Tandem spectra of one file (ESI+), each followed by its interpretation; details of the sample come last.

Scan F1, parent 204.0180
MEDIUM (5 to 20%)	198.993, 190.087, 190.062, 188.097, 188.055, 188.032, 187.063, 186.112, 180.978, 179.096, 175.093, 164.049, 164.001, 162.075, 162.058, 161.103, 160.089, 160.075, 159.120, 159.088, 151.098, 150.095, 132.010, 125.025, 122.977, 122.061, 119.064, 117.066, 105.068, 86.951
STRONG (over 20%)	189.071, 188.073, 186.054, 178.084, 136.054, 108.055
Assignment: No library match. No confident formula. Fragments with one fitting formula: 108.055 C5H6N3+. Elutes at 1.6 min.

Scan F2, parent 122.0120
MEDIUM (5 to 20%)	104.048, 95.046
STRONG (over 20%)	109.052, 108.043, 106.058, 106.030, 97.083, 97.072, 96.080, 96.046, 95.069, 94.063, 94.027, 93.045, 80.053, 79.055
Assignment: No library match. No confident formula. Elutes at 1.7 min.

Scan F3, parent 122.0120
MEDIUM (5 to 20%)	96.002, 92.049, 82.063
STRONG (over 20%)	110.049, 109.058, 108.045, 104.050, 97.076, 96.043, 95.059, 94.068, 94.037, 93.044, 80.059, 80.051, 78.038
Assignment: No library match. No confident formula. Elutes at 1.7 min.

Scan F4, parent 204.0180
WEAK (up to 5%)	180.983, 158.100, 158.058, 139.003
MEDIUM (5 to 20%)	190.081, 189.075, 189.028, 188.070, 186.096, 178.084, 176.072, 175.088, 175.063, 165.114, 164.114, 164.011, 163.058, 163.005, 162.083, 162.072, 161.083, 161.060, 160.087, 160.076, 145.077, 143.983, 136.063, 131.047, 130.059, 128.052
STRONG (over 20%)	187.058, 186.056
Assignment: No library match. No confident formula. Elutes at 1.6 min.

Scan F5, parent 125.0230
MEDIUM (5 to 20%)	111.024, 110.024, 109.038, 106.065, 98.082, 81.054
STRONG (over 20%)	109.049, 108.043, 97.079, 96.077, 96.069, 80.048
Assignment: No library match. No confident formula. Elutes at 1.7 min.

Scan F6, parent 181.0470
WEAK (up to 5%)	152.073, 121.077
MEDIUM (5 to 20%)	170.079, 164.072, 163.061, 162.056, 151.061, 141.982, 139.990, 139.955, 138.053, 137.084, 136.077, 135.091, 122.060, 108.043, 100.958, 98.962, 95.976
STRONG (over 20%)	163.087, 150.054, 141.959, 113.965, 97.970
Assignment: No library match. No confident formula. Elutes at 1.7 min.

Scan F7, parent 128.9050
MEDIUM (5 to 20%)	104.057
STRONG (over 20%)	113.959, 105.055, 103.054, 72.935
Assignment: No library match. No confident formula. Elutes at 1.6 min.

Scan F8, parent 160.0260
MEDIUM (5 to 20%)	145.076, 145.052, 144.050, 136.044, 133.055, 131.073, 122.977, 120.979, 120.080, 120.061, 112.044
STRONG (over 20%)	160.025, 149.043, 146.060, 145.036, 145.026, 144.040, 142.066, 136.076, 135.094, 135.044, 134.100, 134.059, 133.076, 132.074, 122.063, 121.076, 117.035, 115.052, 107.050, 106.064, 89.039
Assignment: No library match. No confident formula. Elutes at 1.6 min.

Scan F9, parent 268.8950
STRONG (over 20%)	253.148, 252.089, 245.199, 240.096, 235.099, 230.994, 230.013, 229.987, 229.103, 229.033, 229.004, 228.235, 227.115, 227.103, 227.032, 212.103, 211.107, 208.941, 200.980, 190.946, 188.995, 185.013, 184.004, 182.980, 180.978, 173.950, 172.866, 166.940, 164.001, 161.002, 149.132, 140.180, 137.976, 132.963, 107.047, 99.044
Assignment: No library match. No confident formula. Elutes at 1.6 min.

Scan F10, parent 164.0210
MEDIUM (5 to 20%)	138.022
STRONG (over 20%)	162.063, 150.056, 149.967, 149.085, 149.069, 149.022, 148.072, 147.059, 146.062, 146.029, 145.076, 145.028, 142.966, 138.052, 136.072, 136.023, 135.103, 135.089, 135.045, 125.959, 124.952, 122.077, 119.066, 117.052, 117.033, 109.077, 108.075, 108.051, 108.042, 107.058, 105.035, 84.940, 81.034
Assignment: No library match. No confident formula. Elutes at 1.6 min.

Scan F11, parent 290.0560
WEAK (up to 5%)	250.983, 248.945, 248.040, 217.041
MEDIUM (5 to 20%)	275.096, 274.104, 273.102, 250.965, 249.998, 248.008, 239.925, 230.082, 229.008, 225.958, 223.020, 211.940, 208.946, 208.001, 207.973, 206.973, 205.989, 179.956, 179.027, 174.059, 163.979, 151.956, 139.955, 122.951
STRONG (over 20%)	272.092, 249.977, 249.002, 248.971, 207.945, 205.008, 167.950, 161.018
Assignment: Reads as inorganic or metal-containing ion. This scan alone may not settle the call. Confidence 0.78. Elutes at 1.7 min.

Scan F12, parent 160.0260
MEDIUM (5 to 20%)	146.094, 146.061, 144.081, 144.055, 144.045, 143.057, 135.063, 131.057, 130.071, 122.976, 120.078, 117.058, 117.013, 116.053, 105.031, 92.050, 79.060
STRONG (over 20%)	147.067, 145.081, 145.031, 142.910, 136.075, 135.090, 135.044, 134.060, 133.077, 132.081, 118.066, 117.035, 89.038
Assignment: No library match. No confident formula. Elutes at 1.6 min.

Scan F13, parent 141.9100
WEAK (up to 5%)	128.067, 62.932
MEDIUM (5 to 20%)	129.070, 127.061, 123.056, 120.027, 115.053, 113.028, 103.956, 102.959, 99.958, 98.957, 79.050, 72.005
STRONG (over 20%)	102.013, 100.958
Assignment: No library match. No confident formula. Elutes at 1.6 min.

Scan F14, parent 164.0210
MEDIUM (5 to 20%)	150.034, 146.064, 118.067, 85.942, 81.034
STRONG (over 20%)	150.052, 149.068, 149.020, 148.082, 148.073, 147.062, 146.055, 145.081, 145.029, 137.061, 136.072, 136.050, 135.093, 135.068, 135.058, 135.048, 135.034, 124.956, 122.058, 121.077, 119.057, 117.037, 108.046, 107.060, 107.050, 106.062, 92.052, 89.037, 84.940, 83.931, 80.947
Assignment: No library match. No confident formula. Elutes at 1.6 min.

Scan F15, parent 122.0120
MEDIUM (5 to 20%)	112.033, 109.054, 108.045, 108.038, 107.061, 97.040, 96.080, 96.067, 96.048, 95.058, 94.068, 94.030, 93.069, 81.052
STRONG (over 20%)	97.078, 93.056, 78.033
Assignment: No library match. No confident formula. Elutes at 1.7 min.

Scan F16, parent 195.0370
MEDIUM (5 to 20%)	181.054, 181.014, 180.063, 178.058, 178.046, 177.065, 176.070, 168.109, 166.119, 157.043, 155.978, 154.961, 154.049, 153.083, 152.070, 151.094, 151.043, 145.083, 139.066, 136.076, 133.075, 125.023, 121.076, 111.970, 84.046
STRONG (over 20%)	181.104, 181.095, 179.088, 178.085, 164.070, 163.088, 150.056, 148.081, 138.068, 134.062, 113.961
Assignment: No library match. No confident formula. Fragments with one fitting formula: 125.023 C6H5O3+. Elutes at 1.6 min.

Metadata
Source: Lecanicillium psalliotae
MS platform: Xevo TQ MS
Strain: H35
Medium: coffee
Study: L psaliote H35 pure compared on three substrates
